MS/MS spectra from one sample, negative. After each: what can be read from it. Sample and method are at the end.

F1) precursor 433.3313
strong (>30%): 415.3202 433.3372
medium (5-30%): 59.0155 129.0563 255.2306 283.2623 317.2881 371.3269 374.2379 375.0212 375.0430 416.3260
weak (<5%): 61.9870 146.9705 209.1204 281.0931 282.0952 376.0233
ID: Mass differences fit H2O to 415.3202. Formula candidates: C27H45O4- (score 0.89, explains 44%); C22H45N2O6- (score 0.09, explains 53%). The first would be C27H46O4 as [M-H]-. Assuming C27H45O4-: fragment formulas: 415.3202 C27H43O3-, 283.2623 C18H35O2-, 255.2306 C16H31O2-, 129.0563 C6H9O3-. Retention time: 51 s.

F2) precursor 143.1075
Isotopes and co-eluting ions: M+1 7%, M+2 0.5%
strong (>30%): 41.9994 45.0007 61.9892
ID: The ion is C8H15O2-. Much of the strong signal is not assigned to this ion. Retention time: 51 s.

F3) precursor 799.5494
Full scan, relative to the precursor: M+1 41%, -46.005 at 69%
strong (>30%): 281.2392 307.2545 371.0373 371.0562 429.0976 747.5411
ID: Ion formula probably C44H80O10P-. This scan alone may not settle the call. Retention time: 51 s.

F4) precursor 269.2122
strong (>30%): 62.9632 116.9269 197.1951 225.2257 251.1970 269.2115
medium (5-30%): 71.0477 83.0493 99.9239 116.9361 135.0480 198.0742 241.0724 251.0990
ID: Ion formula probably C16H29O3-. This scan alone may not settle the call. Much of the strong signal is not assigned to this ion. The spectrum may be mixed. Retention time: 52 s.

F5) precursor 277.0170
strong (>30%): 93.0351 [C6H5O-]
medium (5-30%): 59.0155 77.0375 77.0474 79.9580 80.9650 [HO3S-] 96.9642 109.0333 116.9254 121.0251 127.1067 134.0375 147.0080 205.1608 269.2437
ID: Likely formula C13H10O5S ([M-H]-, ion C13H9O5S-). This scan alone may not settle the call. (p = 0.72). Retention time: 52 s.
Ranked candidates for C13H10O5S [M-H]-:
  0.33 2-phenoxycarbonylbenzenesulfonic acid, O=C(Oc1ccccc1)c1ccccc1S(=O)(=O)O
  0.06 4-phenoxycarbonylbenzenesulfonic acid, O=C(Oc1ccccc1)c1ccc(S(=O)(=O)O)cc1
  0.61 not listed

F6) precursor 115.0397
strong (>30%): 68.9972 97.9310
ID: Ion formula probably C5H7O3-. This scan alone may not settle the call. Much of the strong signal is not assigned to this ion. The spectrum may be mixed. Retention time: 56 s.

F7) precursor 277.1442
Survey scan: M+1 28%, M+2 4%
strong (>30%): 93.0351 [C6H5O-]
medium (5-30%): 77.0387 [C6H5-] 127.1098 134.0359
weak (<5%): 59.0144 [C2H3O2-] 65.0394 76.0381 79.9542 103.9542 119.0132 121.0251 129.0547 135.0382 147.0029 197.0610 198.0683 241.0681 241.0790
ID: [M-H]- of C16H22O4; best candidate, uncertain: MEHP, CCCCC(CC)COC(=O)c1ccccc1C(=O)O. (p = 0.51). Retention time: 56 s.
Ranked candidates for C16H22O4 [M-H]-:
  0.51 MEHP, CCCCC(CC)COC(=O)c1ccccc1C(=O)O
  0.22 Octyl hydrogen phthalate, CCCCCCCCOC(=O)c1ccccc1C(=O)O
  0.27 not listed

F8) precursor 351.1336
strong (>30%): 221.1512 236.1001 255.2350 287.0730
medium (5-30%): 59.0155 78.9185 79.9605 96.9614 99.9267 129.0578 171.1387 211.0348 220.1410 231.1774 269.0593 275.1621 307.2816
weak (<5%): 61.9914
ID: Ion formula probably C17H25ClNaO4-. This ion alone may not settle the call. The spectrum may be mixed. Retention time: 57 s.

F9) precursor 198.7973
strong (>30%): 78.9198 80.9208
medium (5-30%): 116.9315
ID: Reads as inorganic or metal-containing ion. This scan alone may not settle the call. (p = 0.78) The spectrum may be mixed. Retention time: 58 s.

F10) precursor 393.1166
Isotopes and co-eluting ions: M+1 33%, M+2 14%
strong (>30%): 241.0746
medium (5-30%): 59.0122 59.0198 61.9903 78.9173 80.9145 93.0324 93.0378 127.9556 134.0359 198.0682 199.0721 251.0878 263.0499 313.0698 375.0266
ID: Unknown. Retention time: 58 s.

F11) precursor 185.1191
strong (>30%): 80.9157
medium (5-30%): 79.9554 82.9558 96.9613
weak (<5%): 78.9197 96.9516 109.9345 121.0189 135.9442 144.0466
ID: Ion formula probably C10H17O3-. This scan alone may not settle the call. Much of the strong signal is not assigned to this ion. Retention time: 59 s.

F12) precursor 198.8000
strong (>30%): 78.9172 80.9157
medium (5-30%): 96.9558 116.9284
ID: Reads as inorganic or metal-containing ion. (p = 0.65) The spectrum may be mixed. Retention time: 59 s.

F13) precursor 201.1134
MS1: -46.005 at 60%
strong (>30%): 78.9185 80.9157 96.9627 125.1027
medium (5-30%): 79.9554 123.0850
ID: The ion is C10H17O4-. This scan alone may not settle the call. Much of the strong signal is not assigned to this ion. Retention time: 59 s.

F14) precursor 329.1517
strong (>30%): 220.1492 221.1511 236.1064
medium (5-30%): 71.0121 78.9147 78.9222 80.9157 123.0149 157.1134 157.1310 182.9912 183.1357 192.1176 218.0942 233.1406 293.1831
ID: The ion is C17H26ClO4-. This ion alone may not settle the call. Much of the strong signal is not assigned to this ion. Retention time: 59 s.

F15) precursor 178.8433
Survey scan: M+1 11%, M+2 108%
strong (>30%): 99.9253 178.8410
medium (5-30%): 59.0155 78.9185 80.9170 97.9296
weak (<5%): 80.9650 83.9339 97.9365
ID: Reads as inorganic or metal-containing ion. (p = 0.80). Retention time: 61 s.

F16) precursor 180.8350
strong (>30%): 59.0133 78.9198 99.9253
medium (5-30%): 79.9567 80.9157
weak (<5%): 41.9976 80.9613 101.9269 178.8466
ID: Reads as inorganic or metal-containing ion. (p = 0.80). Retention time: 61 s.

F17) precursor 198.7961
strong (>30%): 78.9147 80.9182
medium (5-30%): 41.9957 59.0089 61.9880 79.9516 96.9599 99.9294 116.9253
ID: Reads as inorganic or metal-containing ion. (p = 0.80) The spectrum may be mixed. Retention time: 63 s.

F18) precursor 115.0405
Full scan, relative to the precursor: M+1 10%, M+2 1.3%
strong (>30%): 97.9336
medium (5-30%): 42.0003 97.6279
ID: Ion formula probably C5H7O3-. This scan alone may not settle the call. Much of the strong signal is not assigned to this ion. Retention time: 65 s.

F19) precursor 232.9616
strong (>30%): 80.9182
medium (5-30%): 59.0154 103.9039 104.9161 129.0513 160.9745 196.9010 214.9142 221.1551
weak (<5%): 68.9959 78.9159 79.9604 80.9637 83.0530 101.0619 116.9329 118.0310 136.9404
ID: Reads as inorganic or metal-containing ion. This scan alone may not settle the call. (p = 0.78) The spectrum may be mixed. Retention time: 66 s.

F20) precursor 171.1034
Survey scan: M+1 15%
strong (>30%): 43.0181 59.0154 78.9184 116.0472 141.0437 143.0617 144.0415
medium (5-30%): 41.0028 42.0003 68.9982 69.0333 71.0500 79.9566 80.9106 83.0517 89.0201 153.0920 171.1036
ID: The ion is C9H15O3-. This scan alone may not settle the call. Much of the strong signal is not assigned to this ion. Retention time: 66 s.

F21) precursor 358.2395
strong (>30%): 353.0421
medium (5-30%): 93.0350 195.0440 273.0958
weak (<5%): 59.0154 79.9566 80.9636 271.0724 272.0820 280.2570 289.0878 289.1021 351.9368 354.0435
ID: The ion is C19H36NO3S-. This scan alone may not settle the call. Much of the strong signal is not assigned to this ion. The spectrum may be mixed. Retention time: 68 s.

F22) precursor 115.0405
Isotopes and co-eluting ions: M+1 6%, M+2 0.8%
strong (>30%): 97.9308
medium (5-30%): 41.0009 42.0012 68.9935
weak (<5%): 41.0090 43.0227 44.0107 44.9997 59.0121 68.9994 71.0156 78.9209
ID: Likely formula C5H8O3 ([M-H]-, ion C5H7O3-). Much of the strong signal is not assigned to this ion. Retention time: 70 s.

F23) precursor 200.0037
strong (>30%): 61.9869 61.9913 79.9578 80.9194 93.0350 [C6H5O-] 156.9970 [C6H5O3S- (loss of HNCO)] 200.0027 [C7H6NO4S- (precursor)]
medium (5-30%): 41.9984 [CNO-] 45.9929 59.0143 [C2H3O2-] 78.9209 80.9118 102.0630 114.9297 117.9271 118.0263 118.0431 136.0375
ID: Ion formula probably C7H6NO4S-. (p = 0.86). Retention time: 70 s.

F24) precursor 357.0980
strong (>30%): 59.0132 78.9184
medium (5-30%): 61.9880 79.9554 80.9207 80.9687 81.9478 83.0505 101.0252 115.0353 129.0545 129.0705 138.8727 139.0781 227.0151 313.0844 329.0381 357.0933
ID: Ion formula probably C19H17O7-. Retention time: 71 s.

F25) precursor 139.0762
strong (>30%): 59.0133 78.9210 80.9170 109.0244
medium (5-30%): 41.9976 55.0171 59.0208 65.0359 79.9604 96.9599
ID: Likely formula C8H12O2 ([M-H]-, ion C8H11O2-). Much of the strong signal is not assigned to this ion. The spectrum may be mixed. Retention time: 72 s.

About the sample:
Source: Homo sapiens
Mass spectrometer: ABI Sciex 6600 TripleTOF
Preparation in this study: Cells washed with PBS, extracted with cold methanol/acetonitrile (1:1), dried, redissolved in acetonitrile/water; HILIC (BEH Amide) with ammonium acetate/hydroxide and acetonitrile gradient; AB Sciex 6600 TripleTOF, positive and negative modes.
Sample: material: Cultured cells; strain: PLC/PRF/5 (PLC) hepatocellular carcinoma cell line; genotype: wild type; chromatography: HILIC; ACQUITY UPLC BEH Amide (100 x 2.1mm,1.7um)
Dataset: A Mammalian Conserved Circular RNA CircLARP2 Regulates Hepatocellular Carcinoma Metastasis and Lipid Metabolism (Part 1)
